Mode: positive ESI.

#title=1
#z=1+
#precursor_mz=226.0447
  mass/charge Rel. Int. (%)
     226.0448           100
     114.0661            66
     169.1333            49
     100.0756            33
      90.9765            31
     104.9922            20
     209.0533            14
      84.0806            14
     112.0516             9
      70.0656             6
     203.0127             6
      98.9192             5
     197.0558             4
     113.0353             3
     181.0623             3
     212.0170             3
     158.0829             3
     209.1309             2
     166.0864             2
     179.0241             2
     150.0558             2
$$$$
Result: Not annotated. Retention time: 22 s.

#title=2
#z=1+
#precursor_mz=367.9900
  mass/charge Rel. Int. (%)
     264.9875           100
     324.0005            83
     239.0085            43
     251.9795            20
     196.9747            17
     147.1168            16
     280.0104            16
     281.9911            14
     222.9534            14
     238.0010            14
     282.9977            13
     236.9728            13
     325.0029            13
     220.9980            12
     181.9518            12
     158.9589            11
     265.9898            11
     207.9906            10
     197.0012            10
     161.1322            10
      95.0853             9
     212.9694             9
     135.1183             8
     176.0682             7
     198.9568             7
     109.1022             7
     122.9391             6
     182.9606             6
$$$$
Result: Likely metal adduct ion. Estimated probability 0.78. Retention time: 23 s.

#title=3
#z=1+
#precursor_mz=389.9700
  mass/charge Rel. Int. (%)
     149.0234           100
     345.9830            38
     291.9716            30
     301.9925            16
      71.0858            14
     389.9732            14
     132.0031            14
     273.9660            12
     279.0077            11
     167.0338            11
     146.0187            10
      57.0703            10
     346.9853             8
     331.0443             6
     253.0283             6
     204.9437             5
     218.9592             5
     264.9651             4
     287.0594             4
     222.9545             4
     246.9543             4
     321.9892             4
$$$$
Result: By mass alone: 71.0858 C5H11+, 57.0703 C4H9+. Retention time: 24 s.

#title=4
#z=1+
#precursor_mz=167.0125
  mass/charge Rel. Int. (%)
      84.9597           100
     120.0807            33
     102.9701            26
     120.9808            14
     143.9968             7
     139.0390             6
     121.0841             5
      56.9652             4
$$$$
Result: Likely calcium adduct ion: CaC5H7N2O2+. Estimated probability 0.86. Retention time: 24 s.

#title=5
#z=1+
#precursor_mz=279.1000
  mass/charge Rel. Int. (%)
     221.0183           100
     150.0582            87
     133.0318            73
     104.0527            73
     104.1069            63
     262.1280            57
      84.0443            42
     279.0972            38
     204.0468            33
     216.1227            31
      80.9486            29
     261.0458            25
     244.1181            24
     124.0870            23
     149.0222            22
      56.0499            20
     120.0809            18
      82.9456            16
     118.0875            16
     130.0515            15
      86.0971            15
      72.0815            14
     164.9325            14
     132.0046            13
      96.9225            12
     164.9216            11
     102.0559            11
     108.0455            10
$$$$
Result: Losses from the precursor: C5H7NO3 to 150.0582. Ion formula C10H19N2O5S+; adduct and structure open. Estimated probability 1.00. Retention time: 25 s.

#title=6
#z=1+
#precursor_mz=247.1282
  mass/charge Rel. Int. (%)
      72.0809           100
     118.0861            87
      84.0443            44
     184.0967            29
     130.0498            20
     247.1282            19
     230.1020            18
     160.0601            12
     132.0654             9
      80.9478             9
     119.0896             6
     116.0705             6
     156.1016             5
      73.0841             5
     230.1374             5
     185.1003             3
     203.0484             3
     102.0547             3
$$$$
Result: Losses from the precursor: NH3 to 230.1020, C5H7NO3 to 118.0861. Tentatively gamma-glutamylvaline, CC(C)C(NC(=O)CCC(N)C(=O)O)C(=O)O (C10H18N2O5, [M+H]+). Estimated probability 0.70. Retention time: 25 s.
Possible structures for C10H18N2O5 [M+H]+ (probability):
70% gamma-glutamylvaline, CC(C)C(NC(=O)CCC(N)C(=O)O)C(=O)O
4% 2-amino-5-[[(1S)-1-carboxybutyl]amino]-5-oxopentanoic acid, CCCC(NC(=O)CCC(N)C(=O)O)C(=O)O
26% other

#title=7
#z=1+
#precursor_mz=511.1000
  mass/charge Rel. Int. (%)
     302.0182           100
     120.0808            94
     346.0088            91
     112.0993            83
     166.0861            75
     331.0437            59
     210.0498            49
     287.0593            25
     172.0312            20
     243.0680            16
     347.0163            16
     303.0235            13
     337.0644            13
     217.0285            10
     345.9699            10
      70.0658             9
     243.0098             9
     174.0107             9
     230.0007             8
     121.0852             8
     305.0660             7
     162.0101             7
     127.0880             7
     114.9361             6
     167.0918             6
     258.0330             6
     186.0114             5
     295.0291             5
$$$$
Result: By mass alone: 120.0808 C8H10N+, 70.0658 C4H8N+. Possible markers: 120.0808 (phenylalanine immonium). Retention time: 26 s.

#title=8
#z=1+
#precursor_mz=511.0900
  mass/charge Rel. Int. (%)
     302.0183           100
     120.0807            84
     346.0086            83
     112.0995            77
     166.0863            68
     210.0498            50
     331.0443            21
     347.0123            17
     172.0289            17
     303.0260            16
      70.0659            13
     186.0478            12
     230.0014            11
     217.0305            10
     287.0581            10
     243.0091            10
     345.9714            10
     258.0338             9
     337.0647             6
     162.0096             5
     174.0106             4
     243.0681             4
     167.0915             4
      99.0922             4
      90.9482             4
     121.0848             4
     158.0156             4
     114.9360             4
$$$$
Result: By mass alone: 120.0807 C8H10N+, 70.0659 C4H8N+. Possible markers: 120.0807 (phenylalanine immonium). Retention time: 27 s.

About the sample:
Organism or sample type: Homo sapiens
MS platform: Q Exactive
Preparation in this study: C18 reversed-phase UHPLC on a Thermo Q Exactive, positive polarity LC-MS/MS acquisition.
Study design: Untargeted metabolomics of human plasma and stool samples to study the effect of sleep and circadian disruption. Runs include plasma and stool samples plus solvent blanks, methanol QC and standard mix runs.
Material: blood plasma
Method: C18 RP-UHPLC, positive mode, Q Exactive
Project: ONR HumanStudy
